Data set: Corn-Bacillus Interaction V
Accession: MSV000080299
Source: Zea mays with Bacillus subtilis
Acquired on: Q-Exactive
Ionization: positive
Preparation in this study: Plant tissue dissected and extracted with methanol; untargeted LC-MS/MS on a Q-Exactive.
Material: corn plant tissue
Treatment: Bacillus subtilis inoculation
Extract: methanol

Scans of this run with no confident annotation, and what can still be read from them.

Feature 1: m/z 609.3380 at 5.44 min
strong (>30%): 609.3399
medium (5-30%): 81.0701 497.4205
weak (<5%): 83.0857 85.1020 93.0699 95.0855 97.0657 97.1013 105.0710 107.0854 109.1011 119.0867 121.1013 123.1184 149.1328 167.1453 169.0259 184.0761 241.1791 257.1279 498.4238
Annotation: Best ion formula, uncertain: C34H50NaO8+. Another ion of the same compound would help confirm this.
Peak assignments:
  m/z 81.0701 C6H9+
  m/z 83.0857 C6H11+
  m/z 85.1020 C6H13+
  m/z 93.0699 C7H9+
  m/z 95.0855 C7H11+
  m/z 97.0657 C6H9O+
  m/z 97.1013 C7H13+
  m/z 107.0854 C8H11+
  m/z 109.1011 C8H13+
  m/z 121.1013 C9H13+
  m/z 149.1328 C11H17+
  m/z 169.0259 C9H6NaO2+
  m/z 241.1791 C14H25O3+
  m/z 609.3399 C34H50NaO8+ precursor

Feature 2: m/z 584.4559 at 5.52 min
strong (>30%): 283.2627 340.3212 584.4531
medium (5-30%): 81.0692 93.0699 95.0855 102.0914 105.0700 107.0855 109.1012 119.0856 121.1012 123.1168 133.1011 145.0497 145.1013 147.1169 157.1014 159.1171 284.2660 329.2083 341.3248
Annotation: Ion C33H62NO7+, likely [M+H]+ of C33H61NO7; structure open. Likely class: Fatty Acyls.
Structure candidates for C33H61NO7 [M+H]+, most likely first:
  CCCCCCCCCCCCCCCC(=O)OCCN1C(C)(C)CC(OC(=O)CCC(=O)OCCO)CC1(C)C (in silico): 0.19
  other: 0.81
Peak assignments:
  m/z 81.0692 C6H9+
  m/z 93.0699 C7H9+
  m/z 95.0855 C7H11+
  m/z 102.0914 C5H12NO+
  m/z 105.0700 C8H9+
  m/z 107.0855 C8H11+
  m/z 109.1012 C8H13+
  m/z 119.0856 C9H11+
  m/z 121.1012 C9H13+
  m/z 133.1011 C10H13+
  m/z 145.0497 C6H9O4+
  m/z 145.1013 C11H13+
  m/z 147.1169 C11H15+
  m/z 157.1014 C12H13+
  m/z 159.1171 C12H15+
  m/z 283.2627 C18H35O2+
  m/z 340.3212 C21H42NO2+
  m/z 584.4531 C33H62NO7+ precursor

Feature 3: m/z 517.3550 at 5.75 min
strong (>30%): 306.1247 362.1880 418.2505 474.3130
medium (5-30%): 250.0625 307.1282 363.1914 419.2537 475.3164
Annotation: Best ion formula, uncertain: C31H49O6+. A better scan would help confirm this. Some main peaks are unassigned, so the spectrum may be mixed.
